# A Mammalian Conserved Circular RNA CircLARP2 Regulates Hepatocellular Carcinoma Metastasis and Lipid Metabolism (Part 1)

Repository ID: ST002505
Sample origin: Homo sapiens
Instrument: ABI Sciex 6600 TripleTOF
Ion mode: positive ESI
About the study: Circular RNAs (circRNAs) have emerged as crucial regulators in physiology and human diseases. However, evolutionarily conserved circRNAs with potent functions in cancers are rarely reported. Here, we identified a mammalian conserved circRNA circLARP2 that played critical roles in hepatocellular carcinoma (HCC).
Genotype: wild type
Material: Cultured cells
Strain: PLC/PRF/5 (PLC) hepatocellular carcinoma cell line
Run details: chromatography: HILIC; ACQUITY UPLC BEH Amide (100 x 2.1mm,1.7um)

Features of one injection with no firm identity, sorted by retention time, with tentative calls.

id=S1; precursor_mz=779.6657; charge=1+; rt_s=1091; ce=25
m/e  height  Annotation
779.6659  100  precursor
411.3226  30  C26H44NaO2+
369.3506  1
$$$$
Likely the lipid CE 26:4 (C53H88O2, [M+Na]+). Another ion of the same compound would help confirm this. Confidence 0.80.

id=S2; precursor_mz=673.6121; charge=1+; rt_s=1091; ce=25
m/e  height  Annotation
673.6101  100  precursor
95.0858  14  C7H11+
81.0703  12  C6H9+
97.1014  12  C7H13+
83.0859  11  C6H11+
109.1013  10  C8H13+
121.1012  7  C9H13+
135.1167  7  C10H15+
111.1170  6  C8H15+
123.1169  5  C9H15+
335.3306  3  C23H43O+
149.1323  3  C11H17+
349.3464  3  C24H45O+
137.1323  3  C10H17+
265.2523  2  C18H33O+
85.1016  2  C6H13+
107.0857  2  C8H11+
93.0702  2  C7H9+
251.2363  2  C17H31O+
305.2450  2
151.1480  2  C11H19+
163.1478  2  C12H19+
125.1326  1  C9H17+
247.2417  1  C18H31+
79.0547  1  C6H7+
363.3612  1
127.1116  1  C8H15O+
165.1637  1  C12H21+
$$$$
Best ion formula, uncertain: C44H81O4+.

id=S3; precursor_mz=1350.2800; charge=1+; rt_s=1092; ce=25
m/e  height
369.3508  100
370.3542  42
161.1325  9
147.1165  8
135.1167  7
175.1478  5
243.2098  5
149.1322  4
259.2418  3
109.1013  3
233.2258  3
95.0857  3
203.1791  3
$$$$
Small ions: 161.1325 C12H17+, 147.1165 C11H15+, 135.1167 C10H15+.

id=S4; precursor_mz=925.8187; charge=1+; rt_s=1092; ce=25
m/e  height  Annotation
925.8154  100  precursor
643.5500  2
669.5789  2  C42H78NaO4+
641.5488  2  C40H74NaO4+
671.5739  2
647.5953  1  C40H80NaO4+
95.0858  1  C7H11+
621.5812  1
627.5327  1  C39H72NaO4+
613.5159  1  C38H70NaO4+
655.5636  1  C41H76NaO4+
97.1014  1  C7H13+
619.5643  1  C38H76NaO4+
81.0703  1  C6H9+
83.0860  1  C6H11+
109.1012  1  C8H13+
599.4993  1
605.5480  1  C37H74NaO4+
591.5352  1  C38H71O4+
633.5782  1  C39H78NaO4+
$$$$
The ion is C58H110NaO6+. Class: Glycerolipids. Another ion of the same compound would help confirm this. Confidence 0.97.

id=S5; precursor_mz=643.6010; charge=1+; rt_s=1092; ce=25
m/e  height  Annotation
643.6003  100  precursor
97.1014  82  C7H13+
83.0859  76  C6H11+
111.1169  43  C8H15+
95.0858  36  C7H11+
81.0703  28  C6H9+
109.1013  24  C8H13+
85.1016  22  C6H13+
125.1323  13  C9H17+
123.1168  13  C9H15+
121.1012  10  C9H13+
135.1166  9  C10H15+
307.2994  7  C21H39O+
137.1322  7  C10H17+
107.0858  5  C8H11+
93.0702  4  C7H9+
149.1320  4  C11H17+
289.2880  4
163.1484  4  C12H19+
177.1638  3
165.1640  3
151.1485  3
191.1799  3
$$$$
Best ion formula, uncertain: C43H79O3+. Confidence 0.80.

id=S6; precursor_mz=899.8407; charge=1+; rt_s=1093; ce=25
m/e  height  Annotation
85.1016  100  C6H13+
563.5391  70  C37H71O3+
617.5886  64  C41H77O3+
97.1015  61  C7H13+
83.0859  53  C6H11+
95.0857  38  C7H11+
111.1169  36  C8H15+
81.0703  31  C6H9+
109.1013  30  C8H13+
657.5809  30  C43H77O4+
643.5949  29
99.1172  17  C7H15+
123.1169  17  C9H15+
615.5304  15
621.5814  15  C40H77O4+
589.5553  14  C39H73O3+
671.5751  14
593.5500  13  C38H73O4+
121.1008  13  C9H13+
631.5667  12  C41H75O4+
629.5488  11
125.1324  11  C9H17+
135.1168  11  C10H15+
113.1327  10  C8H17+
265.2529  9  C18H33O+
601.5184  9  C39H69O4+
137.1323  8  C10H17+
184.0734  8
$$$$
Best ion formula, uncertain: C59H111O5+. Another ion of the same compound would help confirm this. Confidence 0.61.

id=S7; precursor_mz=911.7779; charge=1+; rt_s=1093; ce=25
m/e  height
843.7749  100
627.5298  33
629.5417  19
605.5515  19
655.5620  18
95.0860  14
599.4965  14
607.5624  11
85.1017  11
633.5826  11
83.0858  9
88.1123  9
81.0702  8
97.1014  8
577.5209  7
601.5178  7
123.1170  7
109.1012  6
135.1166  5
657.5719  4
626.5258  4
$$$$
Best ion formula, uncertain: C57H108KO5+. Another ion of the same compound would help confirm this.

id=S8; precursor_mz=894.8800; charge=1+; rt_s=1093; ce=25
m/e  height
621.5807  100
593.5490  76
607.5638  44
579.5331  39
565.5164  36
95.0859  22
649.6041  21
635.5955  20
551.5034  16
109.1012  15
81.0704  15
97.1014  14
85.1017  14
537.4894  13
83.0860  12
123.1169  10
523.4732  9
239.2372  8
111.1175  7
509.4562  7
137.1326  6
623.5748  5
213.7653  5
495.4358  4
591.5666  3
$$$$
Small ions: 137.1326 C10H17+, 123.1169 C9H15+, 109.1012 C8H13+, 97.1014 C7H13+, 95.0859 C7H11+, 85.1017 C6H13+, 83.0860 C6H11+, 81.0704 C6H9+.
